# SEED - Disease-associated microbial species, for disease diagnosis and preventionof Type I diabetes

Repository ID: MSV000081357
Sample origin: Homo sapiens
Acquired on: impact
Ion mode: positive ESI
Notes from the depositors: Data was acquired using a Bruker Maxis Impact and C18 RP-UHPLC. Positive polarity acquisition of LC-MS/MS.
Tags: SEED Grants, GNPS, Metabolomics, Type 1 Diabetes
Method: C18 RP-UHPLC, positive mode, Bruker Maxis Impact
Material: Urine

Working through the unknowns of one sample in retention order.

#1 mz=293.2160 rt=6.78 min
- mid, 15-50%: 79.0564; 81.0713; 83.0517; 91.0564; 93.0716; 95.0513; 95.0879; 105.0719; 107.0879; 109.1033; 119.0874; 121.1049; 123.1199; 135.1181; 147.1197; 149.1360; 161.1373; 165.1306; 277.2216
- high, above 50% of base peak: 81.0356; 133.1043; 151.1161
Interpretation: Fragments with one fitting formula: 81.0713 C6H9+.

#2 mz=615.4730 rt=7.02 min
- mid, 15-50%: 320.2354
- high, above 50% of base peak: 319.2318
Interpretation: Candidate ion formulas, none certain: C37H63N2O5+ (score 0.09, explains 94%).

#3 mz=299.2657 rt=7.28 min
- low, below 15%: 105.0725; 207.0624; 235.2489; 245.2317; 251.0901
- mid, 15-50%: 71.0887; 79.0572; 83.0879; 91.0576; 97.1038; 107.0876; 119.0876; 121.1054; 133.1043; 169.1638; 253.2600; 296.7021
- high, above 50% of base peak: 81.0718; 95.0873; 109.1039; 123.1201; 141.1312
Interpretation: Losses from the precursor: CH2O2 to 253.2600, CH2O2 + H2O to 235.2489.

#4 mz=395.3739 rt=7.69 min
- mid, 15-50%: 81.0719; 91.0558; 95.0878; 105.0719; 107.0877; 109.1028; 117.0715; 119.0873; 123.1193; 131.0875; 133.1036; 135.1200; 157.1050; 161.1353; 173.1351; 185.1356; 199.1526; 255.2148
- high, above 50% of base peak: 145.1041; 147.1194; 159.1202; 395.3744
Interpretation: Not annotated.

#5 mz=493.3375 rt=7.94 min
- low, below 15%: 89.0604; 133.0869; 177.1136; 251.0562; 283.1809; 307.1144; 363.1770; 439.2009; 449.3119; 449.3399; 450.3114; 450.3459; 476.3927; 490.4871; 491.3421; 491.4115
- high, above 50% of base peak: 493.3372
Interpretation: Fragments with one fitting formula: 133.0869 C6H13O3+, 89.0604 C4H9O2+. Often a marker: 133.0869 (polyethylene glycol unit), 89.0604 (polyethylene glycol unit); isomers are possible.

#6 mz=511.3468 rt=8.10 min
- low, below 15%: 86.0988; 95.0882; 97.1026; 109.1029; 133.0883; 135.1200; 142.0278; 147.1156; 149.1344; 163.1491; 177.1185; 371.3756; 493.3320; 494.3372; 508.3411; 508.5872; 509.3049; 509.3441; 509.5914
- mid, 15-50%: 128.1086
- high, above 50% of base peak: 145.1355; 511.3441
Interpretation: Fragments with one fitting formula: 163.1491 C12H19+, 97.1026 C7H13+.

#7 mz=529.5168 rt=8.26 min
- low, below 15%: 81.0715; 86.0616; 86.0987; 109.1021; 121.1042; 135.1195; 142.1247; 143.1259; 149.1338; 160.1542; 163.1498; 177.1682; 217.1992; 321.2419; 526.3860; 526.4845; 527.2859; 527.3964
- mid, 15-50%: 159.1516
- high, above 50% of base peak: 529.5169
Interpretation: Fragments with one fitting formula: 163.1498 C12H19+, 109.1021 C8H13+.

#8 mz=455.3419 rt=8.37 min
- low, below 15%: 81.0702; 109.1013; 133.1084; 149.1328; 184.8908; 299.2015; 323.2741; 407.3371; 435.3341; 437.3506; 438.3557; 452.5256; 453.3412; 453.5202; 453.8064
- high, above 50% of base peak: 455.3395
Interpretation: Losses from the precursor: HF to 435.3341, CH4S to 407.3371. Fragments with one fitting formula: 149.1328 C11H17+, 109.1013 C8H13+, 81.0702 C6H9+.

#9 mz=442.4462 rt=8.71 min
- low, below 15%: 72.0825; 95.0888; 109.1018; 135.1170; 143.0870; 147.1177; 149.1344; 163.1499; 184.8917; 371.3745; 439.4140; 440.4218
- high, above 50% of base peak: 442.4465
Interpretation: Fragments with one fitting formula: 147.1177 C11H15+, 143.0870 C11H11+, 135.1170 C10H15+, 109.1018 C8H13+.

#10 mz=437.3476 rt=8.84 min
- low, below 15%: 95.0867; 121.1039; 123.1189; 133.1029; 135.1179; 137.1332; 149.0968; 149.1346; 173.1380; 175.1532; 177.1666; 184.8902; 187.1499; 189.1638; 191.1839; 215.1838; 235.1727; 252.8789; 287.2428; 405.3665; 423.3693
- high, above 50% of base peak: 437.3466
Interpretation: Fragments with one fitting formula: 137.1332 C10H17+, 135.1179 C10H15+, 95.0867 C7H11+.

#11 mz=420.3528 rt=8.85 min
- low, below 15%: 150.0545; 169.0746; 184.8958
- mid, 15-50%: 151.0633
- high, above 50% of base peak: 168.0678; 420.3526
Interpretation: Tentative composition C23H50NO3S+.

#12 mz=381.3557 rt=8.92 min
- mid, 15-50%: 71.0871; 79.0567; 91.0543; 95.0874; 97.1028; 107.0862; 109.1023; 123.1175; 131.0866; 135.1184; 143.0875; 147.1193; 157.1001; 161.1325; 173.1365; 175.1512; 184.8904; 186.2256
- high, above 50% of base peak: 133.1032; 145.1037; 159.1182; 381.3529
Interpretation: Fragments with one fitting formula: 161.1325 C12H17+, 159.1182 C12H15+, 135.1184 C10H15+, 131.0866 C10H11+, 123.1175 C9H15+, 109.1023 C8H13+, 107.0862 C8H11+, 91.0543 C7H7+. Often a marker: 91.0543 (benzyl or tropylium); isomers are possible.

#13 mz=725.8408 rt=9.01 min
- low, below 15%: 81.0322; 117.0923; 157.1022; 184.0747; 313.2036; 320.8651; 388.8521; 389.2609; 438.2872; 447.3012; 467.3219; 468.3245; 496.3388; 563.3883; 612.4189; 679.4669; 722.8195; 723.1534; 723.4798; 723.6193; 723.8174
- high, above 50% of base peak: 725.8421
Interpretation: Fragments with one fitting formula: 157.1022 C12H13+, 117.0923 C6H13O2+.

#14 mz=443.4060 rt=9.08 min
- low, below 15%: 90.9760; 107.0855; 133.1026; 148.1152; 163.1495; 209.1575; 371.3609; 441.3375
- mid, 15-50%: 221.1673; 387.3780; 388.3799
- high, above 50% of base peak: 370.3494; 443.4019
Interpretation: Fragments with one fitting formula: 163.1495 C12H19+, 133.1026 C10H13+, 107.0855 C8H11+.

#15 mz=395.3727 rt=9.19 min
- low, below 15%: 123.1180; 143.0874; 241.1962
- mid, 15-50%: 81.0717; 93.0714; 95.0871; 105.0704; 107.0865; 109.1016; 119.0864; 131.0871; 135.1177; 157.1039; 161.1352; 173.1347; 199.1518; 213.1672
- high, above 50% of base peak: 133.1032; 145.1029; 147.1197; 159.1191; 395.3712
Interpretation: Fragments with one fitting formula: 135.1177 C10H15+, 131.0871 C10H11+, 123.1180 C9H15+, 119.0864 C9H11+, 109.1016 C8H13+, 107.0865 C8H11+, 105.0704 C8H9+.

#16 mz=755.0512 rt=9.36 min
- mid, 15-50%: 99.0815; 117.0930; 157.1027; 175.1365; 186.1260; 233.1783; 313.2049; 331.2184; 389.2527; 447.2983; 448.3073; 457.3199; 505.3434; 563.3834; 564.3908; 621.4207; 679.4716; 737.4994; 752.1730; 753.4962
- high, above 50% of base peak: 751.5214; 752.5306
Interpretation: Fragments with one fitting formula: 157.1027 C12H13+, 99.0815 C6H11O+.

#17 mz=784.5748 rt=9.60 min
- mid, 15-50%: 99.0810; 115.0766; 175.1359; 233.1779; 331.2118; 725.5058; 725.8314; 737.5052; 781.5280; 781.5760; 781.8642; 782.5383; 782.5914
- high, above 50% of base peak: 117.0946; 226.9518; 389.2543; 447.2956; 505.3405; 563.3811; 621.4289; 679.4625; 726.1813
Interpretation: Losses from the precursor: C3H9N to 725.5058. Fragments with one fitting formula: 115.0766 C6H11O2+.

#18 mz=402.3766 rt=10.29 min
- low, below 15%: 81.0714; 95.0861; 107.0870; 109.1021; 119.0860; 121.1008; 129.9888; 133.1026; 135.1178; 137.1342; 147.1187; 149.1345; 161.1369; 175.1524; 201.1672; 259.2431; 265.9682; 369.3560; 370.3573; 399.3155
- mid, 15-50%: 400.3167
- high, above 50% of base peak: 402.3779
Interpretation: Fragments with one fitting formula: 135.1178 C10H15+, 133.1026 C10H13+, 119.0860 C9H11+, 109.1021 C8H13+, 107.0870 C8H11+, 95.0861 C7H11+.

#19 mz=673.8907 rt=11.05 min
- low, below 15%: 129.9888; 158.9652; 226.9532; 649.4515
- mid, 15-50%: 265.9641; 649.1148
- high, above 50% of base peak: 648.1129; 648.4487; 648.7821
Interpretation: Likely inorganic or metal-containing ion. This scan alone may not settle the call.
